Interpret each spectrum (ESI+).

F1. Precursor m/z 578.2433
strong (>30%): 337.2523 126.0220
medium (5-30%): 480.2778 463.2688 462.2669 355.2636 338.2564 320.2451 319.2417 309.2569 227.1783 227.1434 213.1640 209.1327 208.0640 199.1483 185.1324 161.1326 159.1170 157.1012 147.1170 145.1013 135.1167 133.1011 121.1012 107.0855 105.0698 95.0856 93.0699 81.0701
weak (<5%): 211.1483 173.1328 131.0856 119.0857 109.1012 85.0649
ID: Assigned ions: 337.2523 C24H33O+, 126.0220 C2H8NO3S+. [M+H-H2O]+ of C26H45NO10S2; a weak lead is 3-Sulfocholyltaurine, CC(CCC(=O)NCCS(=O)(=O)O)C1CCC2C3C(O)CC4CC(OS(=O)(=O)O)CCC4(C)C3CC(O)C12C or something close to it. Class: Steroids and steroid derivatives. RT = 2.5 min.
Ranked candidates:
3-Sulfocholyltaurine, CC(CCC(=O)NCCS(=O)(=O)O)C1CCC2C3C(O)CC4CC(OS(=O)(=O)O)CCC4(C)C3CC(O)C12C as [M+H-H2O]+ 0.20
CC(CCC(=O)NCCS(=O)(=O)O)C1CCC2C3C(OS(=O)(=O)O)CC4CC(O)CCC4(C)C3CC(O)C12C as [M+H-H2O]+ 0.07
CC(CCC(=O)NCCS(=O)(=O)O)C1CCC2C3C(O)C=C4CC(OS(=O)(=O)O)CCC4(C)C3CCC12C as [M+H]+ 0.06
something else 0.67

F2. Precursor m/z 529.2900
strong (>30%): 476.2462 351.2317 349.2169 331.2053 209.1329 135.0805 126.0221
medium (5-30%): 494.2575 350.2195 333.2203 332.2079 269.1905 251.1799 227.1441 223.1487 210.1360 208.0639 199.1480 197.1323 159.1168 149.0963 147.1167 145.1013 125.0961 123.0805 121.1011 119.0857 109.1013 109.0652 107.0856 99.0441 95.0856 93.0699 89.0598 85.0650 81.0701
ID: Small ions: 147.1167 C11H15+, 145.1013 C11H13+, 119.0857 C9H11+, 109.1013 C8H13+, 107.0856 C8H11+, 95.0856 C7H11+, 93.0699 C7H9+, 81.0701 C6H9+. Formula candidates: C29H41N2O7+ (score 0.12, explains 96%). RT = 2.5 min

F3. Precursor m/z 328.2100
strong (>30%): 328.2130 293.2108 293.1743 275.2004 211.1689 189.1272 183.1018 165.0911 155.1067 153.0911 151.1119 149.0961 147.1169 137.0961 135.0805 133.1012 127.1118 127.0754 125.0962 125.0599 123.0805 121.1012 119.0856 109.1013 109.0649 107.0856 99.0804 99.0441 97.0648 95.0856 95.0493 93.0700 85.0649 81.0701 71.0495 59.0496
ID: Precursor loses H2O + NH3 to 293.1743. Small ions: 133.1012 C10H13+, 119.0856 C9H11+, 109.1013 C8H13+, 107.0856 C8H11+, 95.0856 C7H11+, 93.0700 C7H9+, 81.0701 C6H9+, 59.0496 C3H7O+. Formula candidates: C17H30NO5+ (score 0.25, explains 91%). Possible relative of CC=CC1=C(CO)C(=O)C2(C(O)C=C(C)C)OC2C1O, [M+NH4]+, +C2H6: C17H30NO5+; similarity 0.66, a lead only. RT = 2.5 min

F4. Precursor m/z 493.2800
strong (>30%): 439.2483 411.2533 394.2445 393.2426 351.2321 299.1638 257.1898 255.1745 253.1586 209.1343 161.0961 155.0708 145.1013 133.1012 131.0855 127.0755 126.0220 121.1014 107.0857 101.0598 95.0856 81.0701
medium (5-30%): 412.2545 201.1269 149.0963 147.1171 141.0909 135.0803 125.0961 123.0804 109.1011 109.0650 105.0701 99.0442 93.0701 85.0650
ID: Precursor loses 3 H2O to 439.2483. Assigned ions: 411.2533 C26H35O4+, 393.2426 C26H33O3+, 299.1638 C19H23O3+, 253.1586 C18H21O+. Ion C27H41O8+, likely [M+H]+ of C27H40O8; structure open. RT = 2.5 min

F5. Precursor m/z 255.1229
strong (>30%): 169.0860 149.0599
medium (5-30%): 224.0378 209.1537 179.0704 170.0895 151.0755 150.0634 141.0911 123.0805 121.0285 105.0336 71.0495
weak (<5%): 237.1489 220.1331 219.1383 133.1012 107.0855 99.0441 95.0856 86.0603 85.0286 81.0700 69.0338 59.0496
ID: Fragment formulas: 169.0860 C9H13O3+, 149.0599 C9H9O2+. [M+H]+ of C13H18O5; best candidate, uncertain: 2-[2-(2-hydroxyethoxy)ethoxy]ethyl benzoate, O=C(OCCOCCOCCO)c1ccccc1. Class: Benzene and substituted derivatives. RT = 2.6 min.
Ranked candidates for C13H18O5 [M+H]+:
2-[2-(2-hydroxyethoxy)ethoxy]ethyl benzoate, O=C(OCCOCCOCCO)c1ccccc1 0.60
something else 0.40

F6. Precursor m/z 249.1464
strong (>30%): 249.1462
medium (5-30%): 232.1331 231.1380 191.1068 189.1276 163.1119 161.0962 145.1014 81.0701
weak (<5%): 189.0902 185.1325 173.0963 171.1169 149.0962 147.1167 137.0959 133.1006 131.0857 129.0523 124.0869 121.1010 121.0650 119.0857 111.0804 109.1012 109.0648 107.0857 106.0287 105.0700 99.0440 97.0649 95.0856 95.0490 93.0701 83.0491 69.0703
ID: Ion C13H22NaO3+, likely [M+Na]+ of C13H22O3; structure open. A better scan would help confirm this. RT = 2.6 min

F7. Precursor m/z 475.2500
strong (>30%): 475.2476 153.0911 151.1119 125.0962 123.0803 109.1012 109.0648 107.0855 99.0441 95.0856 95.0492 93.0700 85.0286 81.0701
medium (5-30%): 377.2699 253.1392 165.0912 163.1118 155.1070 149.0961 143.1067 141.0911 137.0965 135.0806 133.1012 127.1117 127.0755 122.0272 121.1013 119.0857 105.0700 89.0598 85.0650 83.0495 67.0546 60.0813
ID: Ion C22H39N2O7S+, likely [M+H]+ of C22H38N2O7S; structure open. A better scan would help confirm this. RT = 2.6 min

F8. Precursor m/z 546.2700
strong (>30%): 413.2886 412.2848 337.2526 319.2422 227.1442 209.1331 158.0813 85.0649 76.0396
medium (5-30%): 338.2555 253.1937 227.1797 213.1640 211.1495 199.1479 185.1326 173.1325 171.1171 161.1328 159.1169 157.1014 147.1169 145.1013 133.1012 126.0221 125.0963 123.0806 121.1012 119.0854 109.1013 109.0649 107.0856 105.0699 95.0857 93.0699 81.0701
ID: Fragment formulas: 337.2526 C24H33O+, 319.2422 C24H31+, 209.1331 C16H17+, 76.0396 C2H6NO2+. [M+H]+ of C26H43NO9S; a weak lead is CC(CCC(=O)NCC(=O)O)C1CCC2C3C(O)CC4CC(OS(=O)(=O)O)CCC4(C)C3CC(O)C12C or something close to it. Class: Steroids and steroid derivatives. RT = 2.6 min.
Ranked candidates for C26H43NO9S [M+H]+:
CC(CCC(=O)NCC(=O)O)C1CCC2C3C(O)CC4CC(OS(=O)(=O)O)CCC4(C)C3CC(O)C12C 0.12
CC(CCC(=O)NCC(=O)O)C1CCC2C3C(OS(=O)(=O)O)CC4CC(O)CCC4(C)C3CC(O)C12C 0.06
something else 0.82

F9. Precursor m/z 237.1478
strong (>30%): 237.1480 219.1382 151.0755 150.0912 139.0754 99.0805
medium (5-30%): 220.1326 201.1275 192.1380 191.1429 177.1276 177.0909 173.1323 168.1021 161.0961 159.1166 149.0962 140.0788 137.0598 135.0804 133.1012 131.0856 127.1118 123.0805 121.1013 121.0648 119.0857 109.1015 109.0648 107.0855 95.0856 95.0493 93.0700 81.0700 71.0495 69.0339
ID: Precursor loses H2O to 219.1382, 2 H2O to 201.1275, CH2O2 to 191.1429, CH2O2 + H2O to 173.1323. Ion C14H21O3+, likely [M+H]+ of C14H20O3; structure open. RT = 2.6 min

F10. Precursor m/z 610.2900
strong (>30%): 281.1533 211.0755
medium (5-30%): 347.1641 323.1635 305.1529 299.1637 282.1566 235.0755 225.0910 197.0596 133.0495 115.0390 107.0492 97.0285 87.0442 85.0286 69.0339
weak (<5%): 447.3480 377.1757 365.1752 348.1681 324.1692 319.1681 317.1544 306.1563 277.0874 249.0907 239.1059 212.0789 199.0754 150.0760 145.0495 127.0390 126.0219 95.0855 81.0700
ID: Fragment formulas: 305.1529 C21H21O2+, 281.1533 C19H21O2+, 211.0755 C14H11O2+, 115.0390 C5H7O3+. [M+NH4]+ of C30H40O12; a weak lead is Aceroside III, OCC1(O)COC(OCC2OC(OC3CCCCc4ccc(O)c(c4)Oc4ccc(cc4)CC3)C(O)C(O)C2O)C1O or something close to it. RT = 2.6 min.
Ranked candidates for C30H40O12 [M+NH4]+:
Aceroside III, OCC1(O)COC(OCC2OC(OC3CCCCc4ccc(O)c(c4)Oc4ccc(cc4)CC3)C(O)C(O)C2O)C1O 0.34
OCC1(O)COC(OCC2OC(OC3CCCCc4ccc(O)c(c4)Oc4cccc(c4)CC3)C(O)C(O)C2O)C1O 0.13
something else 0.53

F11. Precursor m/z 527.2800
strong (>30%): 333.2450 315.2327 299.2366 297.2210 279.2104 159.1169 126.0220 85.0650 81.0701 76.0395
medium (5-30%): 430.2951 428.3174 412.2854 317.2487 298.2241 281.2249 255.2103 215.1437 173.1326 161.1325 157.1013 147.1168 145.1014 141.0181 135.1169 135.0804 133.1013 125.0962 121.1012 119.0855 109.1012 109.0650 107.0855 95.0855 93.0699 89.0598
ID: Small ions: 159.1169 C12H15+, 147.1168 C11H15+, 145.1014 C11H13+, 133.1013 C10H13+, 107.0855 C8H11+, 95.0855 C7H11+, 81.0701 C6H9+, 76.0395 C2H6NO2+. RT = 2.6 min

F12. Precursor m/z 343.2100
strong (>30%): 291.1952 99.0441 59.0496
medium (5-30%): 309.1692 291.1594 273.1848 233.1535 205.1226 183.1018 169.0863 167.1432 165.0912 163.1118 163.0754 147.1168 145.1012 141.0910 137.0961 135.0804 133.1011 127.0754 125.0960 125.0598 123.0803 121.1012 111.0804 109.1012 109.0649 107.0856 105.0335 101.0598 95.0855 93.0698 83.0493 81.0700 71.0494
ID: Fragments: 309.1692 C17H25O5+, 233.1535 C15H21O2+, 167.1432 C11H19O+, 127.0754 C7H11O2+, 99.0441 C5H7O2+, 59.0496 C3H7O+. Tentative composition C18H31O6+. RT = 2.6 min

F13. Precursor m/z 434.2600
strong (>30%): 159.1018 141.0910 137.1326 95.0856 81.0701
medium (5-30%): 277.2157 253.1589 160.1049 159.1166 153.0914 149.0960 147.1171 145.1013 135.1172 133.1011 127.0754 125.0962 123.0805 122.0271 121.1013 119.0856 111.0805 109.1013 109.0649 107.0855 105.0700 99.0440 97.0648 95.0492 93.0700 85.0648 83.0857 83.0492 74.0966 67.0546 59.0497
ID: Peaks explained: 159.1018 C8H15O3+, 141.0910 C8H13O2+, 95.0856 C7H11+, 81.0701 C6H9+. Ion C21H40NO6S+, likely [M+H]+ of C21H39NO6S; structure open. RT = 2.6 min

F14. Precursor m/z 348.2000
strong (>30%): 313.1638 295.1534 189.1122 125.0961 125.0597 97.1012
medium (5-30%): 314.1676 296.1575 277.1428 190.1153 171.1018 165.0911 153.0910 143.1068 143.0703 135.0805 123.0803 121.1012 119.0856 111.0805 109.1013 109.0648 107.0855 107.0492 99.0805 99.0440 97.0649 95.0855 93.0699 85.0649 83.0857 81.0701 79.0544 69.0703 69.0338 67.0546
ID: Precursor loses H2O + NH3 to 313.1638. Tentative composition C16H30NO7+. RT = 2.7 min

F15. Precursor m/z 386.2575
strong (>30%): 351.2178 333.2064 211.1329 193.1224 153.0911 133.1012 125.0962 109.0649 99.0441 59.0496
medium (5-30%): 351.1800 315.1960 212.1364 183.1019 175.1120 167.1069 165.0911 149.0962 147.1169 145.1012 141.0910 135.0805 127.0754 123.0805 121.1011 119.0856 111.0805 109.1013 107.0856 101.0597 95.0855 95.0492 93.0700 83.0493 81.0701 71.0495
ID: Small ions: 145.1012 C11H13+, 133.1012 C10H13+, 119.0856 C9H11+, 107.0856 C8H11+, 95.0855 C7H11+, 93.0700 C7H9+, 81.0701 C6H9+, 59.0496 C3H7O+. RT = 2.7 min

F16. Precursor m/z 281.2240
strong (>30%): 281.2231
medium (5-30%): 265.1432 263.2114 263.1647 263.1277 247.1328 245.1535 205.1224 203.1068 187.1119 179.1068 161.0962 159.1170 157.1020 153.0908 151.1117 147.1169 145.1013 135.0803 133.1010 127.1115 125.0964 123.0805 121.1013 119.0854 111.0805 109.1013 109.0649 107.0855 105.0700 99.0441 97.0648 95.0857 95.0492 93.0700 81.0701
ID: Ion C16H29N2O2+, likely [M+H]+ of C16H28N2O2; structure open. A better scan would help confirm this. RT = 2.7 min

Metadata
Organism or sample type: Homo sapiens
Mass spectrometer: Q Exactive
Sample: extract: ethanol-water (9:1); method: C18 reverse phase, positive ESI, Q Exactive; time: day 2; material: feces
Accession: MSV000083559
